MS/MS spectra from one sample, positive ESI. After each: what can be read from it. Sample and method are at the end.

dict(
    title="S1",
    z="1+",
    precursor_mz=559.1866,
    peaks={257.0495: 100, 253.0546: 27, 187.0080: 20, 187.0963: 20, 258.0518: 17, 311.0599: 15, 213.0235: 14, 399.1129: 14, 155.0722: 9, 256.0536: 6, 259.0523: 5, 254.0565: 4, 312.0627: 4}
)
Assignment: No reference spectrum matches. Formula candidates: C21H35O17+, score 0.53. Top candidate: [M+H]+ of C21H34O17. RT = 2.7 min

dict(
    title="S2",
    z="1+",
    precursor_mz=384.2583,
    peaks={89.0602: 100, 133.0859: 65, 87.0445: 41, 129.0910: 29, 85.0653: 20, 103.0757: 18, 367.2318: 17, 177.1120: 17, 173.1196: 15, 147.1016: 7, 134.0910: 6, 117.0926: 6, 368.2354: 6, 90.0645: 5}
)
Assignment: Likely formula C17H34O8 ([M+NH4]+, ion C17H38NO8+). Likely class: Organooxygen compounds. Confidence 0.88. RT = 2.8 min.
Chance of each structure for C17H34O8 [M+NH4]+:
  C=C(C)OCCOCCOCCOCCOCCOCCOCCO, p=20%
  CC1(C)OCCOCCOCCOCCOCCOCCOCCO1 (in silico), p=15%
  something else, p=65%

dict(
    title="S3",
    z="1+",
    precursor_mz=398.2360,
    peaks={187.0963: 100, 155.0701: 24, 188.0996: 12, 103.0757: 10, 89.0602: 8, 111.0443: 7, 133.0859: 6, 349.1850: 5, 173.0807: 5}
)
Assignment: Likely formula C17H32O9 ([M+NH4]+, ion C17H36NO9+). Confidence 0.89. RT = 3.2 min

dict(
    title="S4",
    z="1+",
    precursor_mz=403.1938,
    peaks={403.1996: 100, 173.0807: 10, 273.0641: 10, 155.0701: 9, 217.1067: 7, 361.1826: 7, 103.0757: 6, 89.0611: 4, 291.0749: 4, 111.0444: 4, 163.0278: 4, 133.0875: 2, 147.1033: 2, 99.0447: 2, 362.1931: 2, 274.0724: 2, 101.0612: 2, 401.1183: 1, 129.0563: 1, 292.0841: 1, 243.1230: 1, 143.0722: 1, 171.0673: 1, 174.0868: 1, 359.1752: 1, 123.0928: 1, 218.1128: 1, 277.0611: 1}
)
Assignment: Likely formula C17H32O9 ([M+Na]+, ion C17H32NaO9+). Another ion of the same compound would help confirm this. Confidence 0.86. RT = 3.2 min

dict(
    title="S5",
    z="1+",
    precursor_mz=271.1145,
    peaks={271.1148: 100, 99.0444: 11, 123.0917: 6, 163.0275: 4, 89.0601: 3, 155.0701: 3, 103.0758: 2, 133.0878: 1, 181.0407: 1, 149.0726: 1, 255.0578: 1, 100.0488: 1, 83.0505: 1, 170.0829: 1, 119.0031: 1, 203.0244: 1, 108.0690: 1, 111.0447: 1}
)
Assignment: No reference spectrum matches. No formula scored well. Fragments with one fitting formula: 89.0601 C4H9O2+. Often a marker: 89.0601 (polyethylene glycol unit); isomers are possible. RT = 3.2 min

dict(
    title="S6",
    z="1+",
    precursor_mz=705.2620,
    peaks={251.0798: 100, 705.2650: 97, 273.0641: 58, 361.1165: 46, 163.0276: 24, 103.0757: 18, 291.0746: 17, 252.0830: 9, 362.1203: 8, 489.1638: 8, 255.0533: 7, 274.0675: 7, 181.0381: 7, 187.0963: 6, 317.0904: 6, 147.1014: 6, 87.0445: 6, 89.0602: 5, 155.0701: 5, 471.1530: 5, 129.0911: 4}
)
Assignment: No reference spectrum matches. No formula scored well. Fragments with one fitting formula: 89.0602 C4H9O2+, 87.0445 C4H7O2+. RT = 4.1 min

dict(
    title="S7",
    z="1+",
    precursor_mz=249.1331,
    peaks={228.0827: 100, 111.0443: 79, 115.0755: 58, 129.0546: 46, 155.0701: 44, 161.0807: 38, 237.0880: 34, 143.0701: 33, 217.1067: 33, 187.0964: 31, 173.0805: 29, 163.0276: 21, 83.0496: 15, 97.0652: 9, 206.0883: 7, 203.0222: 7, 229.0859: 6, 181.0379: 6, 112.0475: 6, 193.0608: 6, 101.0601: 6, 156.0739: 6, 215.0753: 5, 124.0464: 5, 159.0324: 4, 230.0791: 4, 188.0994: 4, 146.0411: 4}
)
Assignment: Fragments: 129.0546 C6H9O3+, 115.0755 C6H11O2+, 111.0443 C6H7O2+. Likely formula C11H20O6 ([M+H]+, ion C11H21O6+). Confidence 0.94. RT = 4.6 min.
Chance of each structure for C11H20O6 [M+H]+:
  6-O-[2-(2-hydroxyethoxy)ethyl] 1-O-methyl hexanedioate, COC(=O)CCCCC(=O)OCCOCCO (in silico), p=13%
  O=C(O)CCCCCC(=O)OCCOCCO (in silico), p=4%
  something else, p=83%

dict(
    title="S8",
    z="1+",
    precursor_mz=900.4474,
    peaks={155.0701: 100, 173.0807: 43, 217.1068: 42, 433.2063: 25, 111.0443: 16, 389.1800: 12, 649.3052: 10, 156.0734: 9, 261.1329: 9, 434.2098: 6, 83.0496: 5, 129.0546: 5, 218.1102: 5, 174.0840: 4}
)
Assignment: Main product ions: 649.3052 C30H49O15+, 261.1329 C12H21O6+, 217.1068 C10H17O5+, 129.0546 C6H9O3+, 111.0443 C6H7O2+, 83.0496 C5H7O+. Likely formula C40H66O21 ([M+NH4]+, ion C40H70NO21+). Confidence 0.85. RT = 4.7 min

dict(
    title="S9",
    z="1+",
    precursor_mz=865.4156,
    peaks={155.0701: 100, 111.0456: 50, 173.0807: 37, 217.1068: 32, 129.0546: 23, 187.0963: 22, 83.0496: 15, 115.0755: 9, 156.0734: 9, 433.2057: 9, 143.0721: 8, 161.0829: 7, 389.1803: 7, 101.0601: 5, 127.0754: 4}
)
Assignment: Assigned ions: 217.1068 C10H17O5+, 111.0456 C6H7O2+. Best ion formula, uncertain: C40H65O20+. Confidence 0.81. RT = 4.9 min

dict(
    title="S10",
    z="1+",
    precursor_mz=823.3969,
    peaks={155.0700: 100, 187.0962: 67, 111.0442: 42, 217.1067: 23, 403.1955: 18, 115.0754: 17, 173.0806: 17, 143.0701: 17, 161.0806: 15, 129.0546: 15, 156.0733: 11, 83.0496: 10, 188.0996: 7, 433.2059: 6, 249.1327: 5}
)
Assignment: Best ion formula, uncertain: C38H63O19+. Another ion of the same compound would help confirm this. Confidence 0.66. RT = 5.8 min

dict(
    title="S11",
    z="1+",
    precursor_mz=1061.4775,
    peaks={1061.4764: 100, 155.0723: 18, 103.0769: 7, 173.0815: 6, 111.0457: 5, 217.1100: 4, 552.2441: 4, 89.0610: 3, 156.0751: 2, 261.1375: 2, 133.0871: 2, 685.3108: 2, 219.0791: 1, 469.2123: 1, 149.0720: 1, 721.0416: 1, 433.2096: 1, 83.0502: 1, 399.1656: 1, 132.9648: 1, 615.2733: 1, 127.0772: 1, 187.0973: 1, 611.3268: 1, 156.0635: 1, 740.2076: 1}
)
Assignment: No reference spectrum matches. No formula scored well. Fragments with one fitting formula: 127.0772 C7H11O2+, 89.0610 C4H9O2+. Often a marker: 89.0610 (polyethylene glycol unit); isomers are possible. RT = 6.2 min

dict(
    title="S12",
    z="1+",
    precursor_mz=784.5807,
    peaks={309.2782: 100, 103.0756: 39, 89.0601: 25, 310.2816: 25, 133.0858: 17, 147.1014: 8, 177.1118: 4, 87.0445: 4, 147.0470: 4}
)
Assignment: Assigned ions: 309.2782 C20H37O2+, 133.0858 C6H13O3+, 103.0756 C5H11O2+, 89.0601 C4H9O2+. Likely formula C40H78O13 ([M+NH4]+, ion C40H82NO13+). Confidence 0.80. RT = 8.1 min.
Chance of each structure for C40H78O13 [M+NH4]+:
  CCCCCCCCC=CCCCCCCCC(=O)OCCOCCOCCOCCOCCOCCOCCOCCOCCOCCOCCO (in silico), p=11%
  something else, p=89%

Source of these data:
Source: Homo sapiens
Acquired on: Q Exactive
Study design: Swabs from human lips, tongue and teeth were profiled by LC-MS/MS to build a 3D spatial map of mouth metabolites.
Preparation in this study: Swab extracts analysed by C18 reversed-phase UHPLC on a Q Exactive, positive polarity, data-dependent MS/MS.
Material: mouth swab
Method: C18 RP-UHPLC, Q Exactive, positive mode
Title: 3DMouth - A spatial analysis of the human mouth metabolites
